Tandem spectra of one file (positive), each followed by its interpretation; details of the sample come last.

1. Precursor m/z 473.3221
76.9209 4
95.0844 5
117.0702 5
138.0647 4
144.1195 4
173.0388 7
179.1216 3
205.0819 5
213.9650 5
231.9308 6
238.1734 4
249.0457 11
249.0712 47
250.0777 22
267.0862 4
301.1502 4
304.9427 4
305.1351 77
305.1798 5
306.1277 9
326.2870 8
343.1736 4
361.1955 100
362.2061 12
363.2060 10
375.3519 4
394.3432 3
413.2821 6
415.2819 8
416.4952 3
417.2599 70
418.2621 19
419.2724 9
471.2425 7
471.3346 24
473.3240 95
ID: Losses from the precursor: C4H8 to 417.2599. Low-mass fragments fit 117.0702 C9H9+. Formula candidates: C24H45N2O7+, score 0.12. Retention 493 s.

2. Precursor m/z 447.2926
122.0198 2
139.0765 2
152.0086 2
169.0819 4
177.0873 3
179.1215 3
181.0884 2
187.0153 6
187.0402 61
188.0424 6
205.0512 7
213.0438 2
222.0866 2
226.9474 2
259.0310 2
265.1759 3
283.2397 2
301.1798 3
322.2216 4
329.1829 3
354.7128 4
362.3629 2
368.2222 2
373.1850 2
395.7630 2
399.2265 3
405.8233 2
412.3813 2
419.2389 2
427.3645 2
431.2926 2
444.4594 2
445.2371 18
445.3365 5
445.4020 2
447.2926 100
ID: C28H40NaO3+; most likely C28H40O3 as [M+Na]+. No structure assigned. This scan alone may not settle the call. (p = 0.77). Retention 489 s.

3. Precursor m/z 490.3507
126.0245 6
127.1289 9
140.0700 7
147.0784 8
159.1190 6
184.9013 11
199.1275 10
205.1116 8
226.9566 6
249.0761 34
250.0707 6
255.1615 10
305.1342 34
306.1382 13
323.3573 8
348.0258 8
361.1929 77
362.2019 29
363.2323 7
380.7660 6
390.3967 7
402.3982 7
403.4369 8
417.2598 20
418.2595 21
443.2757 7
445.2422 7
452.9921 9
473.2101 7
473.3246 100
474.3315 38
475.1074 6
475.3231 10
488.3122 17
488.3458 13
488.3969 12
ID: Losses from the precursor: NH3 to 473.3246. Ion formula probably C29H48NO5+. Another ion of the same compound would help confirm this. Retention 495 s.

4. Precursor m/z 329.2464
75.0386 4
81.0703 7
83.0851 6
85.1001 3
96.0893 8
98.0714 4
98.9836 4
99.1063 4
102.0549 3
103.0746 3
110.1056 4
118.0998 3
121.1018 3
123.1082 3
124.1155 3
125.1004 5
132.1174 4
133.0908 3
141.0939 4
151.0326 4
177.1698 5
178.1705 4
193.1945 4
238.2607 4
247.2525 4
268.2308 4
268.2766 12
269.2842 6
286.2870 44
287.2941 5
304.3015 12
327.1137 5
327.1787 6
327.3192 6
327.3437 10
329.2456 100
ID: Ion formula probably C20H34NaO2+. Another ion of the same compound would help confirm this. Retention 482 s.

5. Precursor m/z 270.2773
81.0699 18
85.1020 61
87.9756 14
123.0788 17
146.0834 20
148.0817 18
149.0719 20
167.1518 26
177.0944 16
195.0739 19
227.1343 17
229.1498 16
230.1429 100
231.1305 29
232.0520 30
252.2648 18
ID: Losses from the precursor: H2O to 252.2648. Ion formula probably C17H36NO+. This scan alone may not settle the call. Retention 486 s.

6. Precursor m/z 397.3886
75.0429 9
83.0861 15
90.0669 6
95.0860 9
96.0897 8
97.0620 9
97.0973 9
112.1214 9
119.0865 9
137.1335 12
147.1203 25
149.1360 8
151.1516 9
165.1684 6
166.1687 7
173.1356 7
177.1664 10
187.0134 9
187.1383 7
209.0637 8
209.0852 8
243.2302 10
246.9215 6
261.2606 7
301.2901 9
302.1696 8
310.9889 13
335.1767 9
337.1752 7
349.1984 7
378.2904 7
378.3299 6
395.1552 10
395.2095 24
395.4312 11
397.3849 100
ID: Low-mass fragments fit 137.1335 C10H17+, 95.0860 C7H11+, 83.0861 C6H11+, 75.0429 C3H7O2+. Retention 493 s.

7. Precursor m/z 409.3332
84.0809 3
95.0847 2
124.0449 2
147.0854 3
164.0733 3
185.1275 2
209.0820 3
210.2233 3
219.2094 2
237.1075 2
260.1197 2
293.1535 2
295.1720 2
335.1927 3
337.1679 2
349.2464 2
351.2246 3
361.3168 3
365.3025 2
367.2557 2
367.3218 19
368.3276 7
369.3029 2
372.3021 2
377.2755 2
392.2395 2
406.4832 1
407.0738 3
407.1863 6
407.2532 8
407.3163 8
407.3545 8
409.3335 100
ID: Losses from the precursor: C2H2O to 367.3218. Low-mass fragments fit 84.0809 C5H10N+. Retention 481 s.

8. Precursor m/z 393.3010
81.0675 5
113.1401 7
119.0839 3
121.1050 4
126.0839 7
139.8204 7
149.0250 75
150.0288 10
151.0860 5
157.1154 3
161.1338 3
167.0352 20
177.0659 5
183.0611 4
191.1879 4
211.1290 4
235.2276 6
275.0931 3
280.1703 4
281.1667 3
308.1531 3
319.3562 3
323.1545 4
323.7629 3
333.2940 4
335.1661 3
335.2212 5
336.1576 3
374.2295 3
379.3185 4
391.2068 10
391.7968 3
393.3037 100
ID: Ion formula probably C24H41O4+. This scan alone may not settle the call. (p = 0.88). Retention 492 s.

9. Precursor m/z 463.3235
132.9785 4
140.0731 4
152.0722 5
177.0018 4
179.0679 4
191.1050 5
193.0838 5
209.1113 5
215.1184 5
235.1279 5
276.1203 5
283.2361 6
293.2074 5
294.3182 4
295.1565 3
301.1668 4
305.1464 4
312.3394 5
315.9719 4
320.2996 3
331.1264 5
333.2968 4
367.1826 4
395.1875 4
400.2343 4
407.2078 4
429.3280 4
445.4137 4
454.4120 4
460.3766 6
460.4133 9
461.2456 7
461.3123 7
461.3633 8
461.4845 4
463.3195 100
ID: Ion formula probably C29H44NaO3+. Another ion of the same compound would help confirm this. Retention 485 s.

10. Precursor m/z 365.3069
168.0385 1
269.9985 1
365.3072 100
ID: Ion formula probably C21H42NaO3+. Another ion of the same compound would help confirm this. Retention 480 s.

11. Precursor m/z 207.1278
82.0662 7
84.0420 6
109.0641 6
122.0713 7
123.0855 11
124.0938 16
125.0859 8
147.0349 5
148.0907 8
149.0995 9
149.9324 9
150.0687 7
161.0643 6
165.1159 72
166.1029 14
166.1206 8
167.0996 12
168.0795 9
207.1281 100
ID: Losses from the precursor: C2H2O to 165.1159. Retention 499 s.

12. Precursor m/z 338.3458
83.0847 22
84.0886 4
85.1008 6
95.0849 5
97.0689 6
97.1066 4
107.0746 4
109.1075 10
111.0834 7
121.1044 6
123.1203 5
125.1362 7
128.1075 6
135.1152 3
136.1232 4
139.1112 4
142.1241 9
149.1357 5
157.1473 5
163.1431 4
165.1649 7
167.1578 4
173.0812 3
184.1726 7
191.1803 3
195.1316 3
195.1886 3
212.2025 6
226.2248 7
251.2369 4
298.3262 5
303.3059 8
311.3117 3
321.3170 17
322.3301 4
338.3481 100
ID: Losses from the precursor: NH3 to 321.3170. Low-mass fragments fit 165.1649 C12H21+, 142.1241 C8H16NO+, 85.1008 C6H13+, 83.0847 C6H11+. Retention 496 s.

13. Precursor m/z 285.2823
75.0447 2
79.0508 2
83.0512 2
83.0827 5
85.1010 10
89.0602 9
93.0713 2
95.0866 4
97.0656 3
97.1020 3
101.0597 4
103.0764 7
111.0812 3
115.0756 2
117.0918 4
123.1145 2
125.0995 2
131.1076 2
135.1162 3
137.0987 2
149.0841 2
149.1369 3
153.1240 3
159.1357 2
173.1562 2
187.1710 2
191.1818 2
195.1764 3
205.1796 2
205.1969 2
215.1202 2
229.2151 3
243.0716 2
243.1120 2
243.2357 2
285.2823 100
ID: Losses from the precursor: C3H6 to 243.2357. [M+H]+ of C18H36O2; a weak lead is ethyl hexadecanoate, CCCCCCCCCCCCCCCC(=O)OCC or something close to it. This scan alone may not settle the call. (p = 0.51). Retention 483 s.
Candidates for C18H36O2 [M+H]+, with the chance of each: stearic acid, CCCCCCCCCCCCCCCCCC(=O)O: 0.08 | ethyl hexadecanoate, CCCCCCCCCCCCCCCC(=O)OCC: 0.04 | not listed: 0.88

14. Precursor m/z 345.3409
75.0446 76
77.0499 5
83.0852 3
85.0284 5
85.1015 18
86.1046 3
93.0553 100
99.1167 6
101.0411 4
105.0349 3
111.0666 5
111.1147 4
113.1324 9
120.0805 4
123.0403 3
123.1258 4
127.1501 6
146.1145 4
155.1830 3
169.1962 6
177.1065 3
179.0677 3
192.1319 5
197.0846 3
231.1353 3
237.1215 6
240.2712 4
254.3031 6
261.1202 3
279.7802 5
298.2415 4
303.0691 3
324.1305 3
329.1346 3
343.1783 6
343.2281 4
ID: Low-mass fragments fit 169.1962 C12H25+, 113.1324 C8H17+, 99.1167 C7H15+, 85.1015 C6H13+, 75.0446 C3H7O2+. Retention 484 s.

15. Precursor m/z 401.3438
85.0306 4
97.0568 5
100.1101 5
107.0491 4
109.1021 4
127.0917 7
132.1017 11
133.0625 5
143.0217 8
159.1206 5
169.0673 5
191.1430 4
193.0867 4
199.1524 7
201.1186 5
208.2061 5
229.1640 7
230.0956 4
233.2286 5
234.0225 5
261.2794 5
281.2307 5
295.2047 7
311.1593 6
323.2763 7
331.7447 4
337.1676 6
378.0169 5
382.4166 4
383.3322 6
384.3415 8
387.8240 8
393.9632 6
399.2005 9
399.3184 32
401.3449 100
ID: Losses from the precursor: H2O to 383.3322. Composition C27H45O2+; not identified further. This scan alone may not settle the call. Retention 478 s.

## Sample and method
Sample origin: Homo sapiens
MS platform: impact
Time: day 2
Extract: ethanol-water (9:1)
Material: feces
Method: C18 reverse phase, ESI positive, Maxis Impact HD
Clinical group: healthy
Study: Malawi Legume Study
